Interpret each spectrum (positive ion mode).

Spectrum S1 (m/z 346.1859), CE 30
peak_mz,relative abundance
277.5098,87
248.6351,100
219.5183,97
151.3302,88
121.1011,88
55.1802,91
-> Ion formula probably C16H28NO7+. A better scan would help confirm this. Some main peaks are unassigned, so the spectrum may be mixed. The spectrum may be mixed. RT = 29.5 min

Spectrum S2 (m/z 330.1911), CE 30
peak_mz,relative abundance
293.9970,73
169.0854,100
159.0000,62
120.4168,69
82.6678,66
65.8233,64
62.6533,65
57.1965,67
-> Ion formula probably C16H28NO6+. A better scan would help confirm this. Some main peaks are unassigned, so the spectrum may be mixed. The spectrum may be mixed. RT = 29.5 min

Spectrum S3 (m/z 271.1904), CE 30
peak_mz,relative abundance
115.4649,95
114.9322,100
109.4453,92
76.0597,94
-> Ion formula probably C15H27O4+. A better scan would help confirm this. Some main peaks are unassigned, so the spectrum may be mixed. The spectrum may be mixed. RT = 29.5 min

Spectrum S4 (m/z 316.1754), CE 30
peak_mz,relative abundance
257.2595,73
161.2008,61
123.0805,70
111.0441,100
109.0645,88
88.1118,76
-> Ion formula C15H26NO6+; adduct and structure open. A better scan would help confirm this. Confidence 0.92. The spectrum may be mixed. RT = 29.5 min.
Peaks:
- m/z 123.0805 C8H11O+
- m/z 111.0441 C6H7O2+
- m/z 109.0645 C7H9O+
- m/z 88.1118 C5H14N+

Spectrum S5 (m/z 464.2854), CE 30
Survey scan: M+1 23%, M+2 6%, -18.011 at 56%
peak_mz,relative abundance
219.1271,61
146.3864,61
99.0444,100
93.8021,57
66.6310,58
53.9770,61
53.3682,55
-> Ion formula probably C22H42NO9+. Another ion of the same compound would help confirm this. Some main peaks are unassigned, so the spectrum may be mixed. RT = 29.5 min

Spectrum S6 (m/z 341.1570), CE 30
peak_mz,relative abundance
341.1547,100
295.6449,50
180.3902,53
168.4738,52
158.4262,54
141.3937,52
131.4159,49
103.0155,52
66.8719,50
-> Ion formula C15H26NaO7+; adduct and structure open. Another ion of the same compound would help confirm this. Some main peaks are unassigned, so the spectrum may be mixed. The spectrum may be mixed. RT = 29.5 min

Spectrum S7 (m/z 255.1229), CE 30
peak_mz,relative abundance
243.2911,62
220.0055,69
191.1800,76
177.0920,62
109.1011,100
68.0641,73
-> Ion formula probably C13H19O5+. A better scan would help confirm this. Some main peaks are unassigned, so the spectrum may be mixed. The spectrum may be mixed. RT = 29.5 min

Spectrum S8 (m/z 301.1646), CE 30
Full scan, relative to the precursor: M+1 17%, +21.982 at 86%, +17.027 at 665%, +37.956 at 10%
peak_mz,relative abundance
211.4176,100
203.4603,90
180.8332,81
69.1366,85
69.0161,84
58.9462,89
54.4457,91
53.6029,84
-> Ion formula probably C15H25O6+. Another ion of the same compound would help confirm this. Some main peaks are unassigned, so the spectrum may be mixed. RT = 29.5 min

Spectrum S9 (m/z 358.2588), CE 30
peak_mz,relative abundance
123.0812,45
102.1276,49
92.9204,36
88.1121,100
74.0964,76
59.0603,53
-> Ion formula probably C19H36NO5+. A better scan would help confirm this. Confidence 0.86. The spectrum may be mixed. RT = 29.5 min.
Peaks:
- m/z 123.0812 C8H11O+
- m/z 102.1276 C6H16N+
- m/z 88.1121 C5H14N+
- m/z 74.0964 C4H12N+

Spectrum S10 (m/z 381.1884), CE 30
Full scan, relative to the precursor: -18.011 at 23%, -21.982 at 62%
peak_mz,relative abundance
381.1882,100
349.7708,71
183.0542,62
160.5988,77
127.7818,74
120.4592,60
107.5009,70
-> Ion formula probably C18H30NaO7+. Another ion of the same compound would help confirm this. Some main peaks are unassigned, so the spectrum may be mixed. RT = 29.5 min

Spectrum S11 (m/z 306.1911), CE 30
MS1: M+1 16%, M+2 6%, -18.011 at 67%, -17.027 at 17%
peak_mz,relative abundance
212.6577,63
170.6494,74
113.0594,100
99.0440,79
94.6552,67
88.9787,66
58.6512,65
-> Ion formula probably C14H28NO6+. Some main peaks are unassigned, so the spectrum may be mixed. RT = 29.5 min

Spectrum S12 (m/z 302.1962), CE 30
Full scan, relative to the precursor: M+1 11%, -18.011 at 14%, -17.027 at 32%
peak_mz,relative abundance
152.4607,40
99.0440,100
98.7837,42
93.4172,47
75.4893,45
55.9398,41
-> Ion formula C15H28NO5+; adduct and structure open. A better scan would help confirm this. Some main peaks are unassigned, so the spectrum may be mixed. RT = 29.5 min

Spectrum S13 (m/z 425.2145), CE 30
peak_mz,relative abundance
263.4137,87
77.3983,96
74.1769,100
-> Ion formula probably C20H34NaO8+. Another ion of the same compound would help confirm this. Some main peaks are unassigned, so the spectrum may be mixed. The spectrum may be mixed. RT = 29.5 min

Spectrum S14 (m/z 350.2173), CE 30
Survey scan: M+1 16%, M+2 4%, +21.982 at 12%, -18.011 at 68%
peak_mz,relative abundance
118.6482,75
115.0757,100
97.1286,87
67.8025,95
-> Ion formula probably C16H32NO7+. A better scan would help confirm this. Some main peaks are unassigned, so the spectrum may be mixed. RT = 29.5 min

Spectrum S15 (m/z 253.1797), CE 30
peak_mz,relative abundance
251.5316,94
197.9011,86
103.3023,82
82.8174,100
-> Ion formula C15H25O3+; adduct and structure open. A better scan would help confirm this. Some main peaks are unassigned, so the spectrum may be mixed. The spectrum may be mixed. RT = 29.5 min

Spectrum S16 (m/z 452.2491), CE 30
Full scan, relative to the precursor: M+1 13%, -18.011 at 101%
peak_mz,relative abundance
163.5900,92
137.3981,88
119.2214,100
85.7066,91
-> Ion formula probably C20H38NO10+. Another ion of the same compound would help confirm this. Some main peaks are unassigned, so the spectrum may be mixed. RT = 29.5 min

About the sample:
Organism or sample type: Caenorhabditis elegans
MS platform: Thermo Orbitrap ID-X Tribrid
Time: day 1 adult
Genotype: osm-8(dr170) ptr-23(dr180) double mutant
Medium: NGM plates with OP50, 51 mM NaCl
Method: positive mode lipidomics, C18
Material: whole worms (day 1 adults)
This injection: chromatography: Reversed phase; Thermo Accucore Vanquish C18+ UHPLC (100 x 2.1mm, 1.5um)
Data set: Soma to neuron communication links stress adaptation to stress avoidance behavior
